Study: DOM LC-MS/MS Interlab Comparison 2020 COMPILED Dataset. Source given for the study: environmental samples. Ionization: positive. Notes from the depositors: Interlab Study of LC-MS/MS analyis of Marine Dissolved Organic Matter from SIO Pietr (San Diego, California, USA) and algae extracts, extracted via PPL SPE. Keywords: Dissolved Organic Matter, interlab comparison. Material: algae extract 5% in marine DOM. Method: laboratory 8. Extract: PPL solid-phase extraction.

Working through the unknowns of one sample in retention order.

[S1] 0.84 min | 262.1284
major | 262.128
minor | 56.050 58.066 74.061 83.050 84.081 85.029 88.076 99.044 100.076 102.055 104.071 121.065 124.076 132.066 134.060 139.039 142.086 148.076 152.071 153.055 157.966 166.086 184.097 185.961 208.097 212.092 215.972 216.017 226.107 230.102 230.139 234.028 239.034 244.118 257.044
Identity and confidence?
[M+H]+ of C11H19NO6; probably Mycosporine serinol, COC1=C(NC(CO)CO)CC(O)(CO)CC1=O or a near isomer.
Chance of each structure for C11H19NO6 [M+H]+: Mycosporine serinol, COC1=C(NC(CO)CO)CC(O)(CO)CC1=O: 0.16 | other: 0.84
Peak assignments: 56.050 = C3H6N+ | 58.066 = C3H8N+ | 74.061 = C3H8NO+ | 83.050 = C5H7O+ | 84.081 = C5H10N+ | 85.029 = C4H5O2+ | 88.076 = C4H10NO+ | 99.044 = C5H7O2+ | 100.076 = C5H10NO+ | 102.055 = C4H8NO2+ | 104.071 = C4H10NO2+ | 121.065 = C8H9O+ | 124.076 = C7H10NO+ | 132.066 = C5H10NO3+ | 134.060 = C8H8NO+ | 139.039 = C7H7O3+ | 142.086 = C7H12NO2+ | 148.076 = C9H10NO+ | 152.071 = C8H10NO2+ | 153.055 = C8H9O3+ | 166.086 = C9H12NO2+ (loss of C2H8O4) | 184.097 = C9H14NO3+ (loss of C2H6O3) | 208.097 = C11H14NO3+ (loss of 3 H2O) | 212.092 = C10H14NO4+ (loss of CH6O2) | 230.102 = C10H16NO5+ (loss of CH4O) | 244.118 = C11H18NO5+ (loss of H2O) | 262.128 = C11H20NO6+ (precursor)

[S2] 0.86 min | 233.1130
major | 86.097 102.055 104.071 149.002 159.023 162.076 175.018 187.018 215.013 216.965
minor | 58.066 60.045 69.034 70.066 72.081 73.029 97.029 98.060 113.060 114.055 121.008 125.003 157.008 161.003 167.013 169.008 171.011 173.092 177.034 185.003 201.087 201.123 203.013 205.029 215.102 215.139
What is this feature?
Ion C9H17N2O5+, likely [M+H]+ of C9H16N2O5; structure open.

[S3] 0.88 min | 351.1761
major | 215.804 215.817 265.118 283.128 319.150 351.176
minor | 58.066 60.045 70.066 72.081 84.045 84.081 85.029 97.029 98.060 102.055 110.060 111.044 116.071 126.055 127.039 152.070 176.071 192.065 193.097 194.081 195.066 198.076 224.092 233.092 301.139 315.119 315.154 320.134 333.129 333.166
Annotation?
Ion formula probably C14H27N2O8+.
Chance of each structure for C14H26N2O8 [M+H]+: COC1OC(CN)C(NC2C=C(CO)C(O)C(O)C2O)C(O)C1O: 0.20 | other: 0.80
Peak assignments: 58.066 = C3H8N+ | 60.045 = C2H6NO+ | 70.066 = C4H8N+ | 72.081 = C4H10N+ | 84.045 = C4H6NO+ | 84.081 = C5H10N+ | 85.029 = C4H5O2+ | 97.029 = C5H5O2+ | 98.060 = C5H8NO+ | 102.055 = C4H8NO2+ | 110.060 = C6H8NO+ | 111.044 = C6H7O2+ | 116.071 = C5H10NO2+ | 126.055 = C6H8NO2+ | 127.039 = C6H7O3+ | 152.070 = C8H10NO2+ | 176.071 = C10H10NO2+ | 192.065 = C10H10NO3+ | 193.097 = C10H13N2O2+ | 224.092 = C11H14NO4+ | 233.092 = C12H13N2O3+ | 265.118 = C13H17N2O4+ (loss of CH10O4) | 301.139 = C13H21N2O6+ (loss of CH6O2) | 319.150 = C13H23N2O7+ (loss of CH4O) | 320.134 = C13H22NO8+ (loss of CH5N) | 333.166 = C14H25N2O7+ (loss of H2O) | 351.176 = C14H27N2O8+ (precursor)
